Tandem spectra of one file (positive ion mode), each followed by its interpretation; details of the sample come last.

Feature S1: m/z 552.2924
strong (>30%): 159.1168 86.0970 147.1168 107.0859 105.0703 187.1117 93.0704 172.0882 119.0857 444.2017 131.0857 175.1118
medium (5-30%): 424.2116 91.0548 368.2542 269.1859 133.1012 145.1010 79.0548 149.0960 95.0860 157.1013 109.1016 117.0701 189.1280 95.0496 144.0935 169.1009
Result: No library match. No confident formula. By mass alone: 159.1168 C12H15+, 147.1168 C11H15+, 131.0857 C10H11+, 119.0857 C9H11+, 107.0859 C8H11+, 105.0703 C8H9+, 93.0704 C7H9+, 86.0970 C5H12N+. Retention time: 633 s.

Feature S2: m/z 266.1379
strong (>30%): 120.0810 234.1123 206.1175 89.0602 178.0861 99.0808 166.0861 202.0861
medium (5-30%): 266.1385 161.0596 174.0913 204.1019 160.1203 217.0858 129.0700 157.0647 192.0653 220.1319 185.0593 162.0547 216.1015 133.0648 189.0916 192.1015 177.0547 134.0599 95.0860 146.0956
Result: Ion formula probably C14H20NO4+. Retention time: 638 s.

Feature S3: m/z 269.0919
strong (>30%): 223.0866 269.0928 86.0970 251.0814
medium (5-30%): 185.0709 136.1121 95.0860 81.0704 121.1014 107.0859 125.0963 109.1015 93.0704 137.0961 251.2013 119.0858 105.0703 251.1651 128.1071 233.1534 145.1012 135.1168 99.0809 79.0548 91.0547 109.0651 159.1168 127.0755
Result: C15H13N2O3+; most likely C15H12N2O3 as [M+H]+. No structure assigned. Retention time: 616 s.

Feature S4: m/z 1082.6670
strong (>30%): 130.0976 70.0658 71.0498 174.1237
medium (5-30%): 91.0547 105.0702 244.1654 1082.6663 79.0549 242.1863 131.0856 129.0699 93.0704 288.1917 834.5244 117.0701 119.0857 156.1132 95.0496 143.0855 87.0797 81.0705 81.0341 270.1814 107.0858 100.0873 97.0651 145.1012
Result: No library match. No confident formula. By mass alone: 174.1237 C7H16N3O2+, 131.0856 C10H11+, 130.0976 C5H12N3O+, 129.0699 C10H9+, 105.0702 C8H9+, 91.0547 C7H7+, 79.0549 C6H7+, 71.0498 C4H7O+. Retention time: 622 s.

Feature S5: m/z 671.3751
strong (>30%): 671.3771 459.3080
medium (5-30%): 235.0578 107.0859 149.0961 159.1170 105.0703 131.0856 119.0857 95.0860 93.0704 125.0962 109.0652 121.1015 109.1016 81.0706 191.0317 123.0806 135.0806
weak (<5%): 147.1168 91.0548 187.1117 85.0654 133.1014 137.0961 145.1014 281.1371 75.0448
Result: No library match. Candidate ion formulas, none certain: C36H56NaO10+ 0.18. By mass alone: 159.1170 C12H15+, 149.0961 C10H13O+, 131.0856 C10H11+, 119.0857 C9H11+, 107.0859 C8H11+, 105.0703 C8H9+, 95.0860 C7H11+, 93.0704 C7H9+. Retention time: 636 s.

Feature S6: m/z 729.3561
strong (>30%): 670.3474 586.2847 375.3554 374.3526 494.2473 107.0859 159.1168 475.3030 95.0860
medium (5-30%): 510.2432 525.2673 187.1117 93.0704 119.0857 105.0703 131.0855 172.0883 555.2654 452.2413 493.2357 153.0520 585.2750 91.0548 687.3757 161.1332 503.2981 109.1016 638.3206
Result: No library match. No confident formula. By mass alone: 159.1168 C12H15+, 131.0855 C10H11+, 119.0857 C9H11+, 107.0859 C8H11+, 105.0703 C8H9+, 95.0860 C7H11+, 93.0704 C7H9+, 91.0548 C7H7+. Retention time: 620 s.

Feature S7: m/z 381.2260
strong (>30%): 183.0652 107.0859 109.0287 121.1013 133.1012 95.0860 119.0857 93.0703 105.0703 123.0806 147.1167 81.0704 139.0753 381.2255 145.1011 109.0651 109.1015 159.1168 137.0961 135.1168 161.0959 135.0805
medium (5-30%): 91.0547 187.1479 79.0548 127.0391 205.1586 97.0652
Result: Ion formula probably C21H33O6+. Another ion of the same compound would help confirm this. Retention time: 617 s.

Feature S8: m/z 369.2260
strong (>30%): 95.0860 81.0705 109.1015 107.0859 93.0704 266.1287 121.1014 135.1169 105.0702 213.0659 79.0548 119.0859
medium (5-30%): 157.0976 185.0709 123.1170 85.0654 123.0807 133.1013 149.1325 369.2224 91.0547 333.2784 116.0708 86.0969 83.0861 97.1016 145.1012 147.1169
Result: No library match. No confident formula. By mass alone: 135.1169 C10H15+, 121.1014 C9H13+, 109.1015 C8H13+, 107.0859 C8H11+, 105.0702 C8H9+, 95.0860 C7H11+, 93.0704 C7H9+, 81.0705 C6H9+. Retention time: 618 s.

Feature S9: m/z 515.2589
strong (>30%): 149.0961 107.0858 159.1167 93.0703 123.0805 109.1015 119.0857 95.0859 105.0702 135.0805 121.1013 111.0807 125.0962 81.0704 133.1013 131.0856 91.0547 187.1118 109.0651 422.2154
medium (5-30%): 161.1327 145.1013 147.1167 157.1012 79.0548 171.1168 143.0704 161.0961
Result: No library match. Candidate ion formulas, none certain: C36H35O3+ 0.20; C24H39N2O10+ 0.15. By mass alone: 159.1167 C12H15+, 149.0961 C10H13O+, 123.0805 C8H11O+, 119.0857 C9H11+, 109.1015 C8H13+, 107.0858 C8H11+, 95.0859 C7H11+, 93.0703 C7H9+. Retention time: 630 s.

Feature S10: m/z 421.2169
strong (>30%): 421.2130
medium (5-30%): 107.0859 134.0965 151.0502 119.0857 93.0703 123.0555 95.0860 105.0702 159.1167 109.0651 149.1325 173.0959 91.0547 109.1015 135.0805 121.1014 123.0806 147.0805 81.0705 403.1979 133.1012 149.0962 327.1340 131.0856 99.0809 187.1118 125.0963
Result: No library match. No confident formula. By mass alone: 159.1167 C12H15+, 134.0965 C9H12N+, 123.0555 C6H7N2O+, 119.0857 C9H11+, 107.0859 C8H11+, 105.0702 C8H9+, 95.0860 C7H11+, 93.0703 C7H9+. Retention time: 627 s.

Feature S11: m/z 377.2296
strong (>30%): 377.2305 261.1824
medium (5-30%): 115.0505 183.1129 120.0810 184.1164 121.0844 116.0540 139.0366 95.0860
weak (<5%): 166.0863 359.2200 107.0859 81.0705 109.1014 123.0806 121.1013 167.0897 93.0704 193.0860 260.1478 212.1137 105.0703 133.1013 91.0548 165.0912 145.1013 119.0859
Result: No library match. Candidate ion formulas, none certain: C18H29N6O3+ 0.72. Top candidate: [M+H]+ of C18H28N6O3. By mass alone: 120.0810 C8H10N+, 115.0505 C4H7N2O2+, 95.0860 C7H11+. Retention time: 639 s.

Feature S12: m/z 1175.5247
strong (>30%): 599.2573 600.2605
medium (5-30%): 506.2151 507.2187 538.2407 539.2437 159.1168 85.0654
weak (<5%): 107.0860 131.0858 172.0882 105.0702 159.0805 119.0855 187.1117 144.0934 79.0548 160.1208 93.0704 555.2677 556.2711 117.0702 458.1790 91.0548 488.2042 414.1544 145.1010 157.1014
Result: Ion formula probably C58H80N4NaO20+. Another ion of the same compound would help confirm this. Some main peaks are unassigned, so the spectrum may be mixed. Retention time: 624 s.

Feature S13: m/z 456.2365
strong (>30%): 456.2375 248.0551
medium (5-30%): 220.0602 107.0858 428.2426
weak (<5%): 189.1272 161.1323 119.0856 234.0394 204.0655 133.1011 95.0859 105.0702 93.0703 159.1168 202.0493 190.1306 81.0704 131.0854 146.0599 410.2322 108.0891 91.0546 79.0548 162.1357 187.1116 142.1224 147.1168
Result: The ion is C26H34NO6+. A better scan would help confirm this. Retention time: 624 s.
Possible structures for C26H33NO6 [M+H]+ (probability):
COC1C=CC=CC=CCC(O)C(C)C(O)C(C)=CCCC2=CC(=O)C=C(NC(=O)C1)C2=O: 16%
none of these: 84%

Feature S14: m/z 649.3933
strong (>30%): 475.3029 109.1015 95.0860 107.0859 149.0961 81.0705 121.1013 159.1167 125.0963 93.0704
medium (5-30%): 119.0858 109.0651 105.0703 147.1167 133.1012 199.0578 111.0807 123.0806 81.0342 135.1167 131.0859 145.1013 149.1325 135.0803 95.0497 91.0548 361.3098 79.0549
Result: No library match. Candidate ion formulas, none certain: C34H58NaO10+ 0.09. By mass alone: 159.1167 C12H15+, 149.0961 C10H13O+, 125.0963 C8H13O+, 121.1013 C9H13+, 109.1015 C8H13+, 107.0859 C8H11+, 95.0860 C7H11+, 81.0705 C6H9+. Retention time: 635 s.

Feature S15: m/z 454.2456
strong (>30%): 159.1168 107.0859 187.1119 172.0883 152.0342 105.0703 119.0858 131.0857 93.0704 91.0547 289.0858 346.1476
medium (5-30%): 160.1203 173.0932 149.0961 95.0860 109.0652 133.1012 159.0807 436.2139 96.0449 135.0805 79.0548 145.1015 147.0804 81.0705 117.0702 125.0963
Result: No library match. Candidate ion formulas, none certain: C20H40NO8S+ 0.08. By mass alone: 159.1168 C12H15+, 149.0961 C10H13O+, 131.0857 C10H11+, 119.0858 C9H11+, 107.0859 C8H11+, 105.0703 C8H9+, 93.0704 C7H9+, 91.0547 C7H7+. Retention time: 633 s.

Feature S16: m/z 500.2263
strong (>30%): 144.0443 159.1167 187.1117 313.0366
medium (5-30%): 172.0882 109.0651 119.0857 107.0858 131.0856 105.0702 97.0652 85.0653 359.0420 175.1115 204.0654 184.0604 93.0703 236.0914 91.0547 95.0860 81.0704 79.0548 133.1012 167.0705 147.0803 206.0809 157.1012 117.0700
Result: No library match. No confident formula. By mass alone: 159.1167 C12H15+, 144.0443 C9H6NO+, 131.0856 C10H11+, 119.0857 C9H11+, 109.0651 C7H9O+, 107.0858 C8H11+, 105.0702 C8H9+, 97.0652 C6H9O+. Retention time: 623 s.

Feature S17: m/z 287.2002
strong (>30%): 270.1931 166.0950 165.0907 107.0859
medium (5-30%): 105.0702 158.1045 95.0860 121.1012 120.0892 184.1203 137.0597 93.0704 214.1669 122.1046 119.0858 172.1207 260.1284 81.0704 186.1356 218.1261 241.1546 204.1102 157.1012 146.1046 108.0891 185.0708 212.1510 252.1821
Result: Ion formula probably C19H27O2+. The call may need more than this one scan. Some main peaks are unassigned, so the spectrum may be mixed. Retention time: 637 s.

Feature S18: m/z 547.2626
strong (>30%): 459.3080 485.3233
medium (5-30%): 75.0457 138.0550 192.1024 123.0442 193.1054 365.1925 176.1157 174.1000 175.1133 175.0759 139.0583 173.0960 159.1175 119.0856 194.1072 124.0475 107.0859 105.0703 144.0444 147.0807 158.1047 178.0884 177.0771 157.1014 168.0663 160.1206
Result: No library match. No confident formula. By mass alone: 168.0663 C8H10NO3+, 159.1175 C12H15+, 157.1014 C12H13+, 138.0550 C7H8NO2+, 123.0442 C7H7O2+, 119.0856 C9H11+, 107.0859 C8H11+, 105.0703 C8H9+. Retention time: 638 s.

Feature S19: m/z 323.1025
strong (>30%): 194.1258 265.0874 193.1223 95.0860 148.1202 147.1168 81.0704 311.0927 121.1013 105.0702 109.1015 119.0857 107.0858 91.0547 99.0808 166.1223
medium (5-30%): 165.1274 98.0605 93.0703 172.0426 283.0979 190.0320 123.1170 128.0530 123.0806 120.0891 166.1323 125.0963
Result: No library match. No confident formula. By mass alone: 147.1168 C11H15+, 121.1013 C9H13+, 119.0857 C9H11+, 109.1015 C8H13+, 107.0858 C8H11+, 105.0702 C8H9+, 95.0860 C7H11+, 81.0704 C6H9+. Retention time: 631 s.

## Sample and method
Organism or sample type: Streptomyces sp. 11-1-2
Mass spectrometer: Q Exactive
Strain: 11-1-2
Genotype: wild type
Medium: modified maltose-yeast extract-malt extract agar
Time: 14 days
Material: agar culture ethyl acetate extract
Title: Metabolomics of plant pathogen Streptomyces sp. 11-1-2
Keywords: Streptomyces, Phytotoxin, Plant pathogen, metabolomics
